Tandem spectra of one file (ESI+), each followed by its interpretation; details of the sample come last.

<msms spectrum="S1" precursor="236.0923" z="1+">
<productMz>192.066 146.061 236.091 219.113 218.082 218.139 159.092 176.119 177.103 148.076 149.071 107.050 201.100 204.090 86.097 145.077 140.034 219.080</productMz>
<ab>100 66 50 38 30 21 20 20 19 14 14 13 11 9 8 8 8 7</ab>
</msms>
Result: Ion C12H14NO4+, likely [M+H]+ of C12H13NO4; structure open. (p = 0.74). RT = 57 s.
Fragment ions: 107.050 C7H7O+ | 140.034 C6H6NO3+ (loss of C6H8O) | 146.061 C9H8NO+ (loss of C3H6O3) | 148.076 C9H10NO+ (loss of C3H4O3) | 192.066 C10H10NO3+ (loss of C2H4O) | 218.082 C12H12NO3+ (loss of H2O) | 236.091 precursor

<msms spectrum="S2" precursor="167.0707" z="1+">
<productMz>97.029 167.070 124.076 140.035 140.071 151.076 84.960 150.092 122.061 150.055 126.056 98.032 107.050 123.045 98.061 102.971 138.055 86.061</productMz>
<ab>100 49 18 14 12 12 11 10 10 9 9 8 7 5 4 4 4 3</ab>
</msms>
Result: Ion C9H11O3+, likely [M+H]+ of C9H10O3; structure open. (p = 0.77). RT = 57 s.
Fragment ions: 97.029 C5H5O2+ (loss of C4H6O) | 107.050 C7H7O+ (loss of C2H4O2) | 123.045 C7H7O2+ (loss of C2H4O) | 167.070 precursor

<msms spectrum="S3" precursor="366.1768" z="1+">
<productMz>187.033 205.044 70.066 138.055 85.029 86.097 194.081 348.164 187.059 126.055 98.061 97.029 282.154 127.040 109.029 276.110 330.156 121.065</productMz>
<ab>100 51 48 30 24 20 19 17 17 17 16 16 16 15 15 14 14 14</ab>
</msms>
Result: Mass differences fit 2 H2O to 330.156. Small ions: 138.055 C7H8NO2+, 127.040 C6H7O3+, 126.055 C6H8NO2+, 121.065 C8H9O+, 109.029 C6H5O2+, 98.061 C5H8NO+, 97.029 C5H5O2+, 86.097 C5H12N+, 85.029 C4H5O2+, 70.066 C4H8N+. Commonly read as 86.097 (leucine or isoleucine immonium), 70.066 (proline immonium), though other structures fit. RT = 58 s

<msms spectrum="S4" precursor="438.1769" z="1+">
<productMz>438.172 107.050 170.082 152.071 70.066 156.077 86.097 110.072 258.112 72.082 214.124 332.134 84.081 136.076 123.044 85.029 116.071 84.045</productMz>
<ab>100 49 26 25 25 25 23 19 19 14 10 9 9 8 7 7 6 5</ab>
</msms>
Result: Small ions: 170.082 C8H12NO3+, 156.077 C6H10N3O2+, 152.071 C8H10NO2+, 123.044 C7H7O2+, 116.071 C5H10NO2+, 110.072 C5H8N3+, 107.050 C7H7O+, 86.097 C5H12N+, 85.029 C4H5O2+, 84.081 C5H10N+, 84.045 C4H6NO+, 72.082 C4H10N+, 70.066 C4H8N+. Commonly read as 110.072 (histidine immonium), 86.097 (leucine or isoleucine immonium), 84.081 (lysine or pipecolate immonium), though other structures fit. RT = 58 s

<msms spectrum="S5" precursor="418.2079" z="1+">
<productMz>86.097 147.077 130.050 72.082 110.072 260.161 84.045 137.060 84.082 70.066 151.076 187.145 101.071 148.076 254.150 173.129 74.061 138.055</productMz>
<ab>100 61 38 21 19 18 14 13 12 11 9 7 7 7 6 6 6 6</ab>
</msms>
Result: Small ions: 148.076 C9H10NO+, 147.077 C5H11N2O3+, 130.050 C5H8NO3+, 110.072 C5H8N3+, 101.071 C4H9N2O+, 86.097 C5H12N+, 84.082 C5H10N+, 84.045 C4H6NO+, 74.061 C3H8NO+, 72.082 C4H10N+, 70.066 C4H8N+. Commonly read as 110.072 (histidine immonium), 86.097 (leucine or isoleucine immonium), though other structures fit. RT = 59 s

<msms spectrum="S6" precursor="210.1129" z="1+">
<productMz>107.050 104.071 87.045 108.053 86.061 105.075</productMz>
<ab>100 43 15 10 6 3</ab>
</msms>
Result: Ion C11H16NO3+, likely [M+H]+ of C11H15NO3; structure open. (p = 0.90). RT = 59 s.
Fragment ions: 86.061 C4H8NO+ | 87.045 C4H7O2+ | 104.071 C4H10NO2+ | 107.050 C7H7O+

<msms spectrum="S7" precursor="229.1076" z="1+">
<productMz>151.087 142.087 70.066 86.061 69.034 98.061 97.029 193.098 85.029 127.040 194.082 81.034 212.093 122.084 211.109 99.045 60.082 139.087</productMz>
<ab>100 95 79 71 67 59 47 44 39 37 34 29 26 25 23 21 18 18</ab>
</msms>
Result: Small ions: 151.087 C8H11N2O+, 127.040 C6H7O3+, 99.045 C5H7O2+, 98.061 C5H8NO+, 97.029 C5H5O2+, 86.061 C4H8NO+, 85.029 C4H5O2+, 81.034 C5H5O+, 70.066 C4H8N+, 69.034 C4H5O+. Commonly read as 85.029 (the acylcarnitine marker), 70.066 (proline immonium), though other structures fit. RT = 59 s

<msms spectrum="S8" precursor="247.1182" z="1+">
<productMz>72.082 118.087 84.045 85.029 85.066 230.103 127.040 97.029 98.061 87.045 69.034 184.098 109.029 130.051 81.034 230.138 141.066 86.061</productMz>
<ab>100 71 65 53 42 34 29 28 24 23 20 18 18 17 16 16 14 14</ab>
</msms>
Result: Mass differences fit C6H10O5 to 85.066. Small ions: 141.066 C6H9N2O2+, 127.040 C6H7O3+, 118.087 C5H12NO2+, 98.061 C5H8NO+, 97.029 C5H5O2+, 87.045 C4H7O2+, 86.061 C4H8NO+, 85.066 C5H9O+, 85.029 C4H5O2+, 84.045 C4H6NO+, 81.034 C5H5O+, 72.082 C4H10N+. Commonly read as 84.045 (glutamate or glutamine fragment), though other structures fit. RT = 59 s

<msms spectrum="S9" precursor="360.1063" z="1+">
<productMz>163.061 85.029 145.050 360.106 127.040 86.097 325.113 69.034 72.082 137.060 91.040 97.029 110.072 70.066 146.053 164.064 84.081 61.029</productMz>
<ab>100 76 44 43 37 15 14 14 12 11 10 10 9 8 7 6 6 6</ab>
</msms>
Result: Small ions: 137.060 C8H9O2+, 127.040 C6H7O3+, 110.072 C5H8N3+, 97.029 C5H5O2+, 91.040 C3H7O3+, 86.097 C5H12N+, 85.029 C4H5O2+, 84.081 C5H10N+, 72.082 C4H10N+, 70.066 C4H8N+, 69.034 C4H5O+, 61.029 C2H5O2+. RT = 59 s

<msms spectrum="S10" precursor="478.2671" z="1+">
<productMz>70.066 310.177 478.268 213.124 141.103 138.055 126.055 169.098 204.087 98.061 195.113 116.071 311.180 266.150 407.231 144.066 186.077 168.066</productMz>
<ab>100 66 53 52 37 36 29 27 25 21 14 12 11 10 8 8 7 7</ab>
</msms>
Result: [M+H]+ of C23H35N5O6; a weak lead is CC(N)C(=O)N1CCCC1C(=O)N1CCCC1C(=O)N1CCCC1C(=O)N1CCCC1C(=O)O or something close to it. (p = 0.52). RT = 60 s.
Fragment ions: 70.066 C4H8N+ | 98.061 C5H8NO+ | 116.071 C5H10NO2+ | 126.055 C6H8NO2+ | 138.055 C7H8NO2+ | 141.103 C7H13N2O+ | 144.066 C6H10NO3+ | 168.066 C8H10NO3+ | 169.098 C8H13N2O2+ | 186.077 C8H12NO4+ | 195.113 C10H15N2O2+ | 204.087 C8H14NO5+ | 213.124 C10H17N2O3+ | 310.177 C15H24N3O4+ | 407.231 C20H31N4O5+ (loss of C3H5NO) | 478.268 precursor
Possible structures for C23H35N5O6 [M+H]+ (probability): CC(N)C(=O)N1CCCC1C(=O)N1CCCC1C(=O)N1CCCC1C(=O)N1CCCC1C(=O)O (0.43) | something else (0.57)

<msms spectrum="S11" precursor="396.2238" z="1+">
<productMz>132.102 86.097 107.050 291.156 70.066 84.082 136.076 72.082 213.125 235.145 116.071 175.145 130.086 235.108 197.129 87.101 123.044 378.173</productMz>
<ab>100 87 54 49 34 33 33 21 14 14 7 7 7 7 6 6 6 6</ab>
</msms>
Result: Small ions: 136.076 C8H10NO+, 132.102 C6H14NO2+, 123.044 C7H7O2+, 116.071 C5H10NO2+, 107.050 C7H7O+, 86.097 C5H12N+, 84.082 C5H10N+, 72.082 C4H10N+, 70.066 C4H8N+. Commonly read as 136.076 (tyrosine immonium), 86.097 (leucine or isoleucine immonium), 84.082 (lysine or pipecolate immonium), though other structures fit. RT = 60 s

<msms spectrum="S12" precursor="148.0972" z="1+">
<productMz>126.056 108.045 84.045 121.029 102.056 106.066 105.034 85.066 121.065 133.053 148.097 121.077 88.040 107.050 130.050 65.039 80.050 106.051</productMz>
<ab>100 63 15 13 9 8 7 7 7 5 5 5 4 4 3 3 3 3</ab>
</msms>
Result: Ion formula C6H14NO3+; adduct and structure open. Much of the strong signal is not assigned to this ion. RT = 60 s

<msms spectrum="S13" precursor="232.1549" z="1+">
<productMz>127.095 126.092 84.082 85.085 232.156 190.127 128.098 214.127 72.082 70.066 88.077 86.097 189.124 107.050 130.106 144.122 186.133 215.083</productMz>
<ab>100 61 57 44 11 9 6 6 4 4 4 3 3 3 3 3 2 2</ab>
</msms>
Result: Tentative composition C11H22NO4+. RT = 61 s

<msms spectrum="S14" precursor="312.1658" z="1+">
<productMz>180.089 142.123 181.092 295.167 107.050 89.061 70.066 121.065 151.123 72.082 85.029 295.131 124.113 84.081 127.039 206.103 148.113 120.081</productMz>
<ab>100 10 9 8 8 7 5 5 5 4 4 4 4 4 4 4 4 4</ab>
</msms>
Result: Tentative composition C12H26NO8+. This ion alone may not settle the call. (p = 0.75). RT = 61 s.
Fragment ions: 70.066 C4H8N+ | 72.082 C4H10N+ | 85.029 C4H5O2+ | 89.061 C4H9O2+ | 107.050 C7H7O+ | 121.065 C8H9O+ | 142.123 C8H16NO+ | 180.089 C6H14NO5+

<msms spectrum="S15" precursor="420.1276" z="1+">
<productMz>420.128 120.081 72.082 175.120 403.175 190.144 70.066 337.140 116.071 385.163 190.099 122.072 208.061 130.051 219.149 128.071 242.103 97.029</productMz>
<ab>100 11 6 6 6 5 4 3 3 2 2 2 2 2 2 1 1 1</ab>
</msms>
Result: [M+K]+ of C15H27NO10; a weak lead is CC(C)(COC1OC(CO)C(O)C(O)C1O)C(O)C(=O)NCCC(=O)O or something close to it. Likely class: Fatty Acyls. This ion alone may not settle the call. (p = 0.62). RT = 61 s.
Fragment ions: 70.066 C4H8N+ | 72.082 C4H10N+ | 97.029 C5H5O2+ | 116.071 C5H10NO2+ | 120.081 C8H10N+ | 128.071 C6H10NO2+ | 130.051 C5H8NO3+ | 190.144 C9H20NO3+ | 208.061 C10H10NO4+ | 242.103 C11H16NO5+ | 420.128 precursor

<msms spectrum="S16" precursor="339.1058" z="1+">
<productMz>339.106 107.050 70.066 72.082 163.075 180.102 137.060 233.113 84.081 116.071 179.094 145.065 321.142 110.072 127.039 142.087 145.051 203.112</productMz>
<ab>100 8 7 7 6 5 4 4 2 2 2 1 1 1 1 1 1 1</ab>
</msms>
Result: Small ions: 145.051 C6H9O4+, 142.087 C7H12NO2+, 127.039 C6H7O3+, 116.071 C5H10NO2+, 110.072 C5H8N3+, 107.050 C7H7O+, 84.081 C5H10N+, 72.082 C4H10N+, 70.066 C4H8N+. Commonly read as 84.081 (lysine or pipecolate immonium), 70.066 (proline immonium), though other structures fit. RT = 61 s

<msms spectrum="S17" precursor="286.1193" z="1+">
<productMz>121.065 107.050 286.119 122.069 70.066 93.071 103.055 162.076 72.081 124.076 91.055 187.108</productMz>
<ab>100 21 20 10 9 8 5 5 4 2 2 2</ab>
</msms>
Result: Tentative composition C15H16N3O3+. (p = 0.86). RT = 61 s.
Fragment ions: 70.066 C4H8N+ | 72.081 C4H10N+ | 93.071 C7H9+ | 103.055 C8H7+ | 107.050 C7H7O+ | 121.065 C8H9O+ | 286.119 precursor

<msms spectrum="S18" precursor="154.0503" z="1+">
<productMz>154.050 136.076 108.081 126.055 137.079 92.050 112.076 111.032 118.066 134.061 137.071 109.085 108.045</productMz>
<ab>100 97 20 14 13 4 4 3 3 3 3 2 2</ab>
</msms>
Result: Ion C7H8NO3+, likely [M+H]+ of C7H7NO3; structure open. RT = 61 s

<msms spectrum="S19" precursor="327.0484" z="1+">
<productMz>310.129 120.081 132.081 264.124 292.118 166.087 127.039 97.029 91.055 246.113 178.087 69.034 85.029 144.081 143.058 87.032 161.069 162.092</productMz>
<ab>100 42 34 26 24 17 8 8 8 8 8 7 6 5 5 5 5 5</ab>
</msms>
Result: Small ions: 127.039 C6H7O3+, 120.081 C8H10N+, 97.029 C5H5O2+, 91.055 C7H7+, 85.029 C4H5O2+, 69.034 C4H5O+. Commonly read as 120.081 (phenylalanine immonium), though other structures fit. RT = 62 s

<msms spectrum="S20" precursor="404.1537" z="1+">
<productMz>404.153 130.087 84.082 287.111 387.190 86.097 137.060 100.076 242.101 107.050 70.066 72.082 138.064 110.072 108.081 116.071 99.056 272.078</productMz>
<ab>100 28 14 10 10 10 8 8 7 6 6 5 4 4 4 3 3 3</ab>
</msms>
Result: [M+Na]+ of C15H27NO10; a weak lead is CC(C)(COC1OC(CO)C(O)C(O)C1O)C(O)C(=O)NCCC(=O)O or something close to it. This ion alone may not settle the call. (p = 0.63). RT = 62 s.
Fragment ions: 70.066 C4H8N+ | 72.082 C4H10N+ | 84.082 C5H10N+ | 86.097 C5H12N+ | 100.076 C5H10NO+ | 107.050 C7H7O+ | 108.081 C7H10N+ | 116.071 C5H10NO2+ | 130.087 C6H12NO2+ | 137.060 C8H9O2+ | 242.101 C9H17NNaO5+ | 287.111 C11H20NaO7+ | 404.153 precursor

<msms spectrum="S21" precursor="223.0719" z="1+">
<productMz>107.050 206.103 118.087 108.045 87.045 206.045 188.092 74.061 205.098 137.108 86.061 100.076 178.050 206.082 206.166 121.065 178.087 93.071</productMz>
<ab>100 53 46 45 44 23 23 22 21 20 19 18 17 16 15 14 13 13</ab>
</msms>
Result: Ion C10H11N2O4+, likely [M+H]+ of C10H10N2O4; structure open. (p = 0.78). RT = 63 s.
Fragment ions: 86.061 C4H8NO+ | 87.045 C4H7O2+ | 93.071 C7H9+ | 107.050 C7H7O+ | 108.045 C6H6NO+ | 121.065 C8H9O+ | 178.050 C9H8NO3+ (loss of CH3NO) | 206.045 C10H8NO4+ (loss of NH3)

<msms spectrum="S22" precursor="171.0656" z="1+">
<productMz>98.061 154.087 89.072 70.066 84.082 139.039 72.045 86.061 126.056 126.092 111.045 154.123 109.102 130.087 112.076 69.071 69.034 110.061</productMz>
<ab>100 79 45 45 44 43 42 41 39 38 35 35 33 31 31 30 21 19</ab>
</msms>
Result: Mass differences fit CH4O to 139.039, C2H4O2 to 111.045. Small ions: 139.039 C7H7O3+, 126.056 C6H8NO2+, 111.045 C6H7O2+, 110.061 C6H8NO+, 98.061 C5H8NO+, 89.072 C3H9N2O+, 69.071 C5H9+, 69.034 C4H5O+. RT = 63 s

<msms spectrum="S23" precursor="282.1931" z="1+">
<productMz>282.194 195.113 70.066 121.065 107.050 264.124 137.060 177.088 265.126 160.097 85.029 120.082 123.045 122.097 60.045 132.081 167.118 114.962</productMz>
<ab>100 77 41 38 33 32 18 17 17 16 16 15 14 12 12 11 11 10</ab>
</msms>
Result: Formula candidates: C13H24N5O2+ (score 0.23, explains 68%). Small ions: 167.118 C9H15N2O+, 132.081 C9H10N+, 122.097 C8H12N+, 120.082 C8H10N+, 70.066 C4H8N+. Commonly read as 120.082 (phenylalanine immonium), 70.066 (proline immonium), though other structures fit. RT = 63 s

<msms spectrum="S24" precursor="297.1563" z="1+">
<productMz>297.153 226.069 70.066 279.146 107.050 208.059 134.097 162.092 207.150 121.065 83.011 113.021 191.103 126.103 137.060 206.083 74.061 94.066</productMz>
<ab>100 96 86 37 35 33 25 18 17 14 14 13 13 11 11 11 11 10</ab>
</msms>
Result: Mass differences fit H2O to 279.146. Small ions: 162.092 C10H12NO+, 137.060 C8H9O2+, 134.097 C9H12N+, 126.103 C6H12N3+, 121.065 C8H9O+, 107.050 C7H7O+, 94.066 C6H8N+, 74.061 C3H8NO+, 70.066 C4H8N+. Commonly read as 70.066 (proline immonium), though other structures fit. RT = 63 s

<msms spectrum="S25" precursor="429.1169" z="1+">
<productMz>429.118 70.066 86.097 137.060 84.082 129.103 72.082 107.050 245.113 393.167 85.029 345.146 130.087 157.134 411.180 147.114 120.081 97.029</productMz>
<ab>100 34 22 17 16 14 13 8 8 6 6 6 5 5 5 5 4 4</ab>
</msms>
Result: Small ions: 157.134 C8H17N2O+, 147.114 C6H15N2O2+, 130.087 C6H12NO2+, 129.103 C6H13N2O+, 120.081 C8H10N+, 107.050 C7H7O+, 97.029 C5H5O2+, 86.097 C5H12N+, 85.029 C4H5O2+, 84.082 C5H10N+, 72.082 C4H10N+, 70.066 C4H8N+. Commonly read as 86.097 (leucine or isoleucine immonium), 84.082 (lysine or pipecolate immonium), 70.066 (proline immonium), though other structures fit. RT = 64 s

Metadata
Species: Cyrtopodium glutiniferum
Acquired on: Q Exactive Plus
Preparation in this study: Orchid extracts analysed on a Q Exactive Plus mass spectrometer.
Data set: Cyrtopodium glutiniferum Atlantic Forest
